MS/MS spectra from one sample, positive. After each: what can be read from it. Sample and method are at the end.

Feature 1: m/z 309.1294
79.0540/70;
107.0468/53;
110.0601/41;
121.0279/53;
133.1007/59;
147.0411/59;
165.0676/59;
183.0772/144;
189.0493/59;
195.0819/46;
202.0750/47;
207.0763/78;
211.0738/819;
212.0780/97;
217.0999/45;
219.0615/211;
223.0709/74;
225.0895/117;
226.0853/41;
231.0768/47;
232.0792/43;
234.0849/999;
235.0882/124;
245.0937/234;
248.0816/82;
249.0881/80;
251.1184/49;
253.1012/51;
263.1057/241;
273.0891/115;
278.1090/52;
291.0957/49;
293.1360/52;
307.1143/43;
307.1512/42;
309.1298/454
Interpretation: Likely formula C14H22O6 ([M+Na]+, ion C14H22NaO6+). RT 2.9 min.

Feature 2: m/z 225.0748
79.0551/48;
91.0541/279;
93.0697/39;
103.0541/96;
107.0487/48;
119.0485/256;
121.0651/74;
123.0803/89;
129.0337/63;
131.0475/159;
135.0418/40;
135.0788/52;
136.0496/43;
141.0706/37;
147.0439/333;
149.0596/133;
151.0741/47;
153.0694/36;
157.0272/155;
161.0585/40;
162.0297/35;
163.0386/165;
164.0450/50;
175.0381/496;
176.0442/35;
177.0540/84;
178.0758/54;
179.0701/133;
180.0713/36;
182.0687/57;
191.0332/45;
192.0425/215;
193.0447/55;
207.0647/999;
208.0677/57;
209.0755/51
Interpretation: Likely Sinapic acid, COc1cc(C=CC(=O)O)cc(OC)c1O (C11H12O5, [M+H]+). Class: Cinnamic acids and derivatives. RT 2.9 min.
Peaks: m/z 207.0647 C11H11O4+ | m/z 191.0332 C10H7O4+ | m/z 179.0701 C10H11O3+ | m/z 177.0540 C10H9O3+ feruloyl acylium | m/z 175.0381 C10H7O3+ | m/z 163.0386 C9H7O3+ caffeoyl acylium | m/z 151.0741 C9H11O2+ | m/z 149.0596 C9H9O2+ | m/z 147.0439 C9H7O2+ coumaroyl acylium | m/z 135.0788 C9H11O+ | m/z 131.0475 C9H7O+ | m/z 129.0337 C9H5O+ | m/z 123.0803 C8H11O+ | m/z 119.0485 C8H7O+ | m/z 107.0487 C7H7O+ | m/z 103.0541 C8H7+ | m/z 91.0541 C7H7+ benzyl/tropylium
Ranked candidates for C11H12O5 [M+H]+: Sinapic acid, COc1cc(C=CC(=O)O)cc(OC)c1O: 0.73 | 3-(4-hydroxy-2,5-dimethoxyphenyl)prop-2-enoic acid, COc1cc(C=CC(=O)O)c(OC)cc1O: 0.07 | 3-(3-hydroxy-4,5-dimethoxyphenyl)prop-2-enoic acid, COc1cc(C=CC(=O)O)cc(O)c1OC: 0.05 | not listed: 0.15

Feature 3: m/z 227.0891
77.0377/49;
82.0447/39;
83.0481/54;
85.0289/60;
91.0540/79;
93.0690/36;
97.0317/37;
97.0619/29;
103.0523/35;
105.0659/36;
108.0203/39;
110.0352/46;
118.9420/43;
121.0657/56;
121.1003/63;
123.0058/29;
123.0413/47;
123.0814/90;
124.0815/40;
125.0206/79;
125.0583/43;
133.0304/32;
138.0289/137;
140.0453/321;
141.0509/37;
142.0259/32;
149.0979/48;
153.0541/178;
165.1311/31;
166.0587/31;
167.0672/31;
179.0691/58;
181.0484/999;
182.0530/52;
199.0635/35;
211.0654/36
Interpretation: Small ions: 153.0541 C8H9O3+, 138.0289 C5H4N3O2+, 91.0540 C7H7+. No formula scored well. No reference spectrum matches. RT 2.6 min.

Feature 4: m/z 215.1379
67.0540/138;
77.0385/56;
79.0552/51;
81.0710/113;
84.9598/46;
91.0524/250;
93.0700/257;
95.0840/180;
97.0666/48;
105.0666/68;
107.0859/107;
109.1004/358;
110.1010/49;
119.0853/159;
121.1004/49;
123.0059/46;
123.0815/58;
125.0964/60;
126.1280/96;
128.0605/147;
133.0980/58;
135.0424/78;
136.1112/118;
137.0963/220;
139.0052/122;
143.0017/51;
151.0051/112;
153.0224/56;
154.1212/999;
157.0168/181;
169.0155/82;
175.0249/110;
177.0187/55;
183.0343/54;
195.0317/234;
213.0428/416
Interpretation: Ion formula probably C10H19N2O3+. RT 2.8 min.
Peaks: m/z 154.1212 C9H16NO+ | m/z 136.1112 C9H14N+ | m/z 128.0605 C10H8+• | m/z 119.0853 C9H11+ | m/z 109.1004 C8H13+ | m/z 107.0859 C8H11+ | m/z 95.0840 C7H11+ | m/z 93.0700 C7H9+ | m/z 77.0385 C6H5+ | m/z 67.0540 C5H7+
Ranked candidates for C10H18N2O3 [M+H]+: 2-[1-[(carbamoylamino)methyl]cyclohexyl]acetic acid, NC(=O)NCC1(CC(=O)O)CCCCC1: 0.14 | Dethiobiotin, CC1NC(=O)NC1CCCCCC(=O)O: 0.05 | not listed: 0.81

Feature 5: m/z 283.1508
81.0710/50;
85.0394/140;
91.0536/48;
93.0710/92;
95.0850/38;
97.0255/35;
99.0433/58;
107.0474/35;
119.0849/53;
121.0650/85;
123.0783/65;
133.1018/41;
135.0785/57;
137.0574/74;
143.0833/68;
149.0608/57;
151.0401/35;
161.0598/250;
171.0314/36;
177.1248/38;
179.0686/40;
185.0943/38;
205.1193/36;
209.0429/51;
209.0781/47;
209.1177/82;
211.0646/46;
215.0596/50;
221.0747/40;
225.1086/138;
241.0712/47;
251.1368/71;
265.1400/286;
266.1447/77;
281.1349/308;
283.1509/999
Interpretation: Ion formula probably C13H24NaO5+. A better scan would help confirm this. RT 2.7 min.

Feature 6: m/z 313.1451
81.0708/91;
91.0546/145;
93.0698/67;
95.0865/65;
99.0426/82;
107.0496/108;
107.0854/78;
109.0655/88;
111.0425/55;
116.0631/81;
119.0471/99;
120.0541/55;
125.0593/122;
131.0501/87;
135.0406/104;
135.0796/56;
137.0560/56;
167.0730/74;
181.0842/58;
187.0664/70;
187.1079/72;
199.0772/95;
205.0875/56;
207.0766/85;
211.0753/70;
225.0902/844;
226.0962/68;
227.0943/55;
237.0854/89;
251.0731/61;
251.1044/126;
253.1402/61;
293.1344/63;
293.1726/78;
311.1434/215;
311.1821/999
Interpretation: Small ions: 135.0796 C9H11O+, 125.0593 C7H9O2+, 107.0854 C8H11+, 93.0698 C7H9+. No formula scored well. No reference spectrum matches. RT 3.0 min.

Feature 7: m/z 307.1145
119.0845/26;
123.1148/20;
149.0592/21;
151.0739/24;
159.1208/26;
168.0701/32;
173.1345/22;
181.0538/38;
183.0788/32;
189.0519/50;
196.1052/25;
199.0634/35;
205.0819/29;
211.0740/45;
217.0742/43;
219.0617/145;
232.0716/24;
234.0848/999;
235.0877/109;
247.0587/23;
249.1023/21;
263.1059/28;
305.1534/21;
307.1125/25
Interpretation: Ion formula probably C14H20NaO6+. RT 2.9 min.
Peaks: m/z 307.1125 precursor | m/z 234.0848 C11H15NaO4+• | m/z 219.0617 C10H12NaO4+ | m/z 211.0740 C14H11O2+ | m/z 189.0519 C9H10NaO3+

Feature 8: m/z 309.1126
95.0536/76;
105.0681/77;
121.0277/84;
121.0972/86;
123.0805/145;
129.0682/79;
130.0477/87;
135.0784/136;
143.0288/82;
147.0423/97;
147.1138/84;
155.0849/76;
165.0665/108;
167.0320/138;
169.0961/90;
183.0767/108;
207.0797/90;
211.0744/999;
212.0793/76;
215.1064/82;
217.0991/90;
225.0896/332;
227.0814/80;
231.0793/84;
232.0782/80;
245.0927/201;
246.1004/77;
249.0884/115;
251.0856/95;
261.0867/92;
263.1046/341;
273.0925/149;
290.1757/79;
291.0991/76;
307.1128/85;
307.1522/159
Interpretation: Small ions: 155.0849 C12H11+. No formula scored well. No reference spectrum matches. RT 2.9 min.

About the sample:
Organism or sample type: Mus musculus
Mass spectrometer: maXis
Preparation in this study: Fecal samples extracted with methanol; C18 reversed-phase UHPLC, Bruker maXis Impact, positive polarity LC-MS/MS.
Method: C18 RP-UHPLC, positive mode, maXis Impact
Material: feces
Extract: methanol
Dataset: SEED Mouse Fecal
Keywords: mouse, fecal, SEED
